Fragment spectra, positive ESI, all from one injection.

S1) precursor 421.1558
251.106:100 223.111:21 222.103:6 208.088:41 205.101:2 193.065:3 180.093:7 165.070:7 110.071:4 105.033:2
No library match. Ranked ion formulas (unconfirmed): C25H26O4P+, score 0.79. The first would be C25H25O4P as [M+H]+. If C25H26O4P+: fragment formulas: 223.111 C16H15O+, 165.070 C13H9+. RT 429 s.

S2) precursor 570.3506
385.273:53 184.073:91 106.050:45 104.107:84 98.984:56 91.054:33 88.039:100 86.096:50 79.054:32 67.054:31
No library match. Ranked ion formulas (unconfirmed): C30H49N3NaO6+, score 0.28. Fragments with one fitting formula: 106.050 C3H8NO3+, 104.107 C5H14NO+, 91.054 C7H7+, 88.039 C3H6NO2+, 86.096 C5H12N+, 79.054 C6H7+, 67.054 C5H7+. Possible markers: 104.107 (choline), 91.054 (benzyl or tropylium). RT 449 s.

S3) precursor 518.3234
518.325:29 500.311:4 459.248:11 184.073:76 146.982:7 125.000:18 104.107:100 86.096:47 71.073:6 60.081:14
Probably LPC 16:0, C24H50NO7P, as [M+Na]+. This ion alone may not settle the call. Estimated probability 0.80. RT 449 s.
Peaks: 60.081: C3H10N+; 86.096: C5H12N+; 104.107: C5H14NO+; 146.982: C2H5NaO4P+; 459.248: C21H41NaO7P+ (C3H9N lost); 518.325: C24H50NNaO7P+ precursor

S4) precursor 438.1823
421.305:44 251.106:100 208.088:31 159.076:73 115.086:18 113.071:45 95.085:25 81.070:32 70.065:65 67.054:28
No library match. No formula scored well. Fragments with one fitting formula: 159.076 C6H11N2O3+, 115.086 C5H11N2O+, 113.071 C5H9N2O+, 95.085 C7H11+, 81.070 C6H9+, 70.065 C4H8N+, 67.054 C5H7+. Possible markers: 70.065 (proline immonium). RT 450 s.

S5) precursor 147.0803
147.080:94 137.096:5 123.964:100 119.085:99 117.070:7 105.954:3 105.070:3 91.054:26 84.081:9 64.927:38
The ion is C10H11O+. RT 451 s.

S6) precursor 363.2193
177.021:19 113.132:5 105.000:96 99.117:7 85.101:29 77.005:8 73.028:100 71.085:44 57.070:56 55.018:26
Tentative composition C18H35O5S+. Estimated probability 0.80. RT 454 s.
Chance of each structure for C18H34O5S [M+H]+: CCCCCCCCCCCCOC(=O)CCS(=O)CCC(=O)O (in silico): 0.17; other: 0.83
Peaks: 55.018: C3H3O+; 57.070: C4H9+; 71.085: C5H11+; 73.028: C3H5O2+; 77.005: C2H5OS+; 85.101: C6H13+; 99.117: C7H15+; 105.000: C3H5O2S+; 113.132: C8H17+; 177.021: C6H9O4S+

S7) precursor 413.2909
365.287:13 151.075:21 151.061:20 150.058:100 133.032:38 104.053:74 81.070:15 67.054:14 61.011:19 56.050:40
A weak lead: FA 18:2 amide of methionine, C23H41NO3S, [M+H]+. What was isolated is the M+1 isotope of that ion. Estimated probability 0.61. RT 521 s.

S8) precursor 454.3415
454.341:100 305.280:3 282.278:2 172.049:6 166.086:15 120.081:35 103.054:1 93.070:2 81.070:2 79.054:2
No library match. No formula scored well. Fragments with one fitting formula: 120.081 C8H10N+, 93.070 C7H9+, 81.070 C6H9+, 79.054 C6H7+. Possible markers: 120.081 (phenylalanine immonium). RT 536 s.

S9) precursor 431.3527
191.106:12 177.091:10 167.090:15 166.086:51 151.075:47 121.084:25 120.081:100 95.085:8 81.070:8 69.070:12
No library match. No formula scored well. Fragments with one fitting formula: 120.081 C8H10N+, 95.085 C7H11+, 81.070 C6H9+, 69.070 C5H9+. Possible markers: 120.081 (phenylalanine immonium). RT 538 s.

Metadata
Organism: Mus musculus
MS platform: Q Exactive
Title: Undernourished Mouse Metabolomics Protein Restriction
